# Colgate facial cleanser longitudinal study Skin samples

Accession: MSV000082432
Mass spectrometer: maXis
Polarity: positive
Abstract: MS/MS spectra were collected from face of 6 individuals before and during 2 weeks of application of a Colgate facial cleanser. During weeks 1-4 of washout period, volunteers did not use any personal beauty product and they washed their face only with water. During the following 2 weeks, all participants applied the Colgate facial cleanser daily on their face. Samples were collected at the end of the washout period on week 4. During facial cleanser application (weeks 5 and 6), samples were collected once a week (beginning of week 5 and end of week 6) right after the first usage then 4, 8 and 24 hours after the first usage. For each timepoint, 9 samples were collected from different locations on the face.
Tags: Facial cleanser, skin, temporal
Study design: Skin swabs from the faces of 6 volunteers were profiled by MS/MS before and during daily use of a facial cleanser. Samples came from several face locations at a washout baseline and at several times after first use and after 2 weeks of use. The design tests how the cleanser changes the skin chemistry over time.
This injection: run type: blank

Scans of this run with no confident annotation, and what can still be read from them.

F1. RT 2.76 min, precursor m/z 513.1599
103.045[5]  137.061[7]  167.068[21]  168.070[4]
173.075[4]  181.049[100](C9H9O4+)  182.056[4]  183.056[4]
191.083[7]  199.065[5]  200.059[6]  255.096[6]
260.087[8]  262.078[5]  265.049[5](C16H9O4+)  265.137[7]
267.159[7](C15H23O4+)  268.126[5]  271.155[5](C14H23O5+)  283.150[4]
289.096[4]  295.085[4]  311.111[4]  313.095[4]
313.138[4]  325.092[10](C15H17O8+)  325.145[5](C20H21O4+)  326.092[4]
337.075[4]  343.101[31](C15H19O9+)  345.118[4](C15H21O9+)  352.012[4]
373.174[4]  390.205[3]  469.171[6](C22H29O11+)  477.171[4]
C23H29O13+; most likely C23H28O13 as [M+H]+. No structure assigned. Likely class: Tannins. (p = 0.81).
Ranked candidates for C23H28O13 [M+H]+: COc1cc(C(=O)OCC2OC(Oc3cc(O)c(OC)c(OC)c3)C(O)C(O)C2O)cc(OC)c1O (0.15); COc1cc(O)cc(OC)c1OC1OC(COC(=O)c2c(OC)cc(O)cc2OC)C(O)C(O)C1O (0.08); COc1cc(C(=O)OCC2OC(Oc3c(OC)cc(O)cc3OC)C(O)C(O)C2O)cc(OC)c1O (0.06); not listed (0.71)

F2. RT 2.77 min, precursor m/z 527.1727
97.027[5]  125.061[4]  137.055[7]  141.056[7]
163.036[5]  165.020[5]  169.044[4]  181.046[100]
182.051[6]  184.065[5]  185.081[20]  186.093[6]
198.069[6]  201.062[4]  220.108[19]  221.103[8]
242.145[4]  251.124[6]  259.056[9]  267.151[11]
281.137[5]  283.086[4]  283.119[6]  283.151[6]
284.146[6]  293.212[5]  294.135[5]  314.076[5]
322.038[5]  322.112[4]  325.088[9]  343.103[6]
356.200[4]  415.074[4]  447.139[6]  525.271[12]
The ion is C24H31O13+. A better scan would help confirm this. Much of the strong signal is not assigned to this ion.

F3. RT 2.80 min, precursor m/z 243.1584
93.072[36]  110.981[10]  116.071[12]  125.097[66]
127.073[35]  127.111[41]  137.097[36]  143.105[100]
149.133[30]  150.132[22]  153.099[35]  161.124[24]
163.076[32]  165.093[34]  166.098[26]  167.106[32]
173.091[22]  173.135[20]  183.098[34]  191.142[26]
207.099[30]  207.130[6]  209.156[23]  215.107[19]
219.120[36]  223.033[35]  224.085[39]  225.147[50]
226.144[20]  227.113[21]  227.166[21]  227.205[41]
Precursor loses H2O to 225.147. Fragments with one fitting formula: 149.133 C11H17+, 125.097 C8H13O+.

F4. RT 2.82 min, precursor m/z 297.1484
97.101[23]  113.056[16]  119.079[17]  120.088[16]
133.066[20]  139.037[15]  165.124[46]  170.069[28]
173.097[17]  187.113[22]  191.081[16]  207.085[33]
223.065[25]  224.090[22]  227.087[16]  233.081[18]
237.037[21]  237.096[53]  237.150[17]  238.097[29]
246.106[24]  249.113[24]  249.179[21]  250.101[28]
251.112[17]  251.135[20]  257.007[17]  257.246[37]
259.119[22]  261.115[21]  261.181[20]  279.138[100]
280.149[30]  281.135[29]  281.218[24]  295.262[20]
Ion formula probably C19H21O3+. Much of the strong signal is not assigned to this ion.

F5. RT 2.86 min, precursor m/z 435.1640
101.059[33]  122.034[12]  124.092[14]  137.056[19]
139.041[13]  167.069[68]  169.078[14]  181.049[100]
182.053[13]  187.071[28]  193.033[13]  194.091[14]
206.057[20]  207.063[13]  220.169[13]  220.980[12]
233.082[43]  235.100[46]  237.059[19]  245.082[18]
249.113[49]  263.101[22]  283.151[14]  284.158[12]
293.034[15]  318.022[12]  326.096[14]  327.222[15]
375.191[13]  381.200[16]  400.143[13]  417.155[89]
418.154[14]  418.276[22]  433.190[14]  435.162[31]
C22H27O9+; most likely C22H26O9 as [M+H]+. No structure assigned.

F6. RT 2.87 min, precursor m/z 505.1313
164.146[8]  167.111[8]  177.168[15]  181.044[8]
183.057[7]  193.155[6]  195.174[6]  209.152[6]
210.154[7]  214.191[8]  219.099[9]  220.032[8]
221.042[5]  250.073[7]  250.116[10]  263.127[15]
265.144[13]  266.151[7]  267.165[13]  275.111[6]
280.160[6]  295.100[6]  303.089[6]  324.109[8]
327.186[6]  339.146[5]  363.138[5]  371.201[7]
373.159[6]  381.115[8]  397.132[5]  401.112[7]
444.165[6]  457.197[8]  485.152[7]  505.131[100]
Ion formula probably C22H26NaO12+. A better scan would help confirm this.

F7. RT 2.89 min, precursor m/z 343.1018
97.034[7]  101.061[6]  109.106[7]  127.080[8]
137.058[26]  147.090[6]  149.066[5]  151.094[5]
157.057[5]  158.076[6]  163.078[18]  167.111[6]
169.081[6]  177.091[15](C11H13O2+)  180.993[8]  181.050[100](C9H9O4+)
182.051[16]  182.077[6]  183.099[9]  187.113[8]
199.056[14]  199.084[9]  205.045[6]  248.098[7]
252.242[7]  273.193[6]  279.235[5]  295.129[15]
297.167[5]  308.221[8]  323.149[6]  325.089[18](C15H17O8+)
327.159[15]  341.150[8]  341.190[14]  341.274[6]
Ion formula probably C15H19O9+. (p = 0.59)

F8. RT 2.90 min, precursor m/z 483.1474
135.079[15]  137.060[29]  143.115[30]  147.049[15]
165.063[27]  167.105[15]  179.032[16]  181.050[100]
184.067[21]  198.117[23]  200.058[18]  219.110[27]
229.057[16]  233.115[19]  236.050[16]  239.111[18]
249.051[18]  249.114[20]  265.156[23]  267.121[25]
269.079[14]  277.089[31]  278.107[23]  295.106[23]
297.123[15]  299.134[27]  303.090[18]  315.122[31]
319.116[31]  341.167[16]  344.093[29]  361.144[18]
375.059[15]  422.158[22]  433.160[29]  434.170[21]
The ion is C22H27O12+. A better scan would help confirm this.

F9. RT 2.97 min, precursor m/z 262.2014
81.033[7](C5H5O+)  85.066[6](C5H9O+)  97.105[3]  98.072[5]
99.082[6]  109.103[6]  112.080[6]  125.100[7]
128.073[6]  147.119[3]  155.103[4]  165.082[5]
169.088[10]  171.105[3]  172.113[4]  173.132[3]
181.156[5]  183.139[6](C11H19O2+)  189.110[9]  190.113[5]
191.141[5]  199.132[6](C11H19O3+)  203.115[4]  209.153[48](C13H21O2+)
221.123[2]  225.111[2]  227.103[5]  227.128[17]
227.165[100](C13H23O3+)  228.171[21]  229.094[6]  229.176[6]
245.136[36]  246.142[7]
Ion formula probably C13H28NO4+. (p = 0.64).
Ranked candidates for C13H24O4 [M+NH4]+: 6-(1-hydroxybutyl)-2,2,6-trimethyloxane-3-carboxylic acid, CCCC(O)C1(C)CCC(C(=O)O)C(C)(C)O1 (0.09); 2,4,6-trimethyldecanedioic acid, CC(CCCC(=O)O)CC(C)CC(C)C(=O)O (0.05); not listed (0.86)

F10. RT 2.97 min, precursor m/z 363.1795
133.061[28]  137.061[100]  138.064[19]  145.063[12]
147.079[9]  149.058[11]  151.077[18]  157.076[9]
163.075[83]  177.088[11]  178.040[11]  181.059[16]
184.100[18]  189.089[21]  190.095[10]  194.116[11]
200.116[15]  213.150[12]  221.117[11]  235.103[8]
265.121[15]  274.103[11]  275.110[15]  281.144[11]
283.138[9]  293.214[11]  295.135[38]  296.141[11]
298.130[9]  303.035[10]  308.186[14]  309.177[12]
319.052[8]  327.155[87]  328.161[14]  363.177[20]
C20H27O6+; most likely C20H26O6 as [M+H]+. No structure assigned.

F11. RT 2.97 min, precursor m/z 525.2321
112.054[5]  112.067[6]  133.070[6]  134.058[6]
135.075[6]  137.060[21](C8H9O2+)  138.061[5]  151.041[7]
152.050[5]  159.080[6](C11H11O+)  163.076[19](C10H11O2+)  164.081[5]
181.049[21](C9H9O4+)  181.089[9]  192.062[5]  207.100[6](C12H15O3+)
209.150[7]  237.114[5]  265.137[8]  267.162[53]
268.159[12]  281.130[6]  295.133[16]  296.138[17]
327.159[100](C20H23O4+)  328.160[17]  329.154[11](C23H21O2+)  341.116[6]
343.104[14](C15H19O9+)  345.163[39]  351.225[6]  359.165[5](C24H23O3+)
409.144[5]  421.176[5]  471.223[5](C23H35O10+)  484.296[5]
C26H37O11+; most likely C26H36O11 as [M+H]+. No structure assigned. A better scan would help confirm this. (p = 0.76).
Ranked candidates for C26H36O11 [M+H]+: Secoisolariciresinol monoglucoside, COc1cc(CC(CO)C(COC2OC(CO)C(O)C(O)C2O)Cc2ccc(O)c(OC)c2)ccc1O (0.28); COc1cc(CC(CO)C(CO)Cc2ccc(OC3OC(CO)C(O)C(O)C3O)c(OC)c2)ccc1O (0.04); not listed (0.68)

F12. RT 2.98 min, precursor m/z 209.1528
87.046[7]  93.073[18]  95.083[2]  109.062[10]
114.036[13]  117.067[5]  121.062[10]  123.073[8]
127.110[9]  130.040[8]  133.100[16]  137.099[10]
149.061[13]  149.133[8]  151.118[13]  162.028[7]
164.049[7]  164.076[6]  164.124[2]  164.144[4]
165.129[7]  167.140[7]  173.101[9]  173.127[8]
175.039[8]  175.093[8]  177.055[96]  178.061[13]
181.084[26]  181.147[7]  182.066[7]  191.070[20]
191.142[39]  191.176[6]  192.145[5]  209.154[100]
Ion formula probably C13H21O2+.

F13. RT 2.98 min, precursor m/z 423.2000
91.055[2]  135.120[2]  153.074[2]  157.068[2]
161.058[5](C10H9O2+)  163.075[11](C10H11O2+)  167.069[100](C9H11O3+)  168.070[7]
173.056[3]  177.089[2]  179.066[3]  180.066[3]
181.048[2]  181.084[3]  187.070[3]  190.091[3]
193.084[11]  194.087[3]  201.089[2]  219.101[5](C13H15O3+)
223.094[2]  233.091[2]  233.121[3]  237.117[4]
251.128[3]  252.131[2]  263.106[2]  292.108[3]
307.190[2]  355.151[12](C21H23O5+)  356.153[3]  387.181[17](C22H27O6+)
405.187[18]  406.194[12]  407.189[2]  423.200[2](C22H31O8+ precursor)
[M+H]+ of C22H30O8; best candidate, uncertain: 5,5'-Dimethoxysecoisolariciresinol, COc1cc(CC(CO)C(CO)Cc2cc(OC)c(O)c(OC)c2)cc(OC)c1O. Likely class: Dibenzylbutane lignans. (p = 0.56).
Ranked candidates for C22H30O8 [M+H]+: 5,5'-Dimethoxysecoisolariciresinol, COc1cc(CC(CO)C(CO)Cc2cc(OC)c(O)c(OC)c2)cc(OC)c1O (0.56); not listed (0.44)

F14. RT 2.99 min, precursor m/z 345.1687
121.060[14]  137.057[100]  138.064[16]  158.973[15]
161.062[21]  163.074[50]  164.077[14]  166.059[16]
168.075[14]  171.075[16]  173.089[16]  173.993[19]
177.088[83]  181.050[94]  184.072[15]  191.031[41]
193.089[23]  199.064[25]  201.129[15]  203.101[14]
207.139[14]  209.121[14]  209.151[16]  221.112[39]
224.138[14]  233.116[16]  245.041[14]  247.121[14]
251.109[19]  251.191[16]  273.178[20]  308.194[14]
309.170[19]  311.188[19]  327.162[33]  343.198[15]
The ion is C20H25O5+. A better scan would help confirm this. Much of the strong signal is not assigned to this ion.

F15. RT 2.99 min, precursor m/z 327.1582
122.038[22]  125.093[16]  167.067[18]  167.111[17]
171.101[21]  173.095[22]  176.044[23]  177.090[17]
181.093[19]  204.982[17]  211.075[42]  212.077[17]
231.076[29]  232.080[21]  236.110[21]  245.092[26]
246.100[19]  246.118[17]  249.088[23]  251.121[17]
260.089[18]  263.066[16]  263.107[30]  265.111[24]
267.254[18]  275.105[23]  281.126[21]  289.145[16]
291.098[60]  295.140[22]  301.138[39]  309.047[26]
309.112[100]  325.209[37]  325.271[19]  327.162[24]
Ion formula probably C20H23O4+. Much of the strong signal is not assigned to this ion.

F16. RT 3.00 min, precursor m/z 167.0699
105.032[100](C7H5O+)  106.040[8]  123.046[9]  151.100[10]
167.071[53](C9H11O3+ precursor)
C9H11O3+; most likely C9H10O3 as [M+H]+. No structure assigned. A better scan would help confirm this. (p = 0.75).
Ranked candidates for C9H10O3 [M+H]+: 2-Hydroxyethyl benzoate, O=C(OCCO)c1ccccc1 (0.21); spiro[1,3-dioxolane-2,5'-bicyclo[4.1.0]hept-3-ene]-2'-one, O=C1C=CC2(OCCO2)C2CC12 (0.04); not listed (0.75)
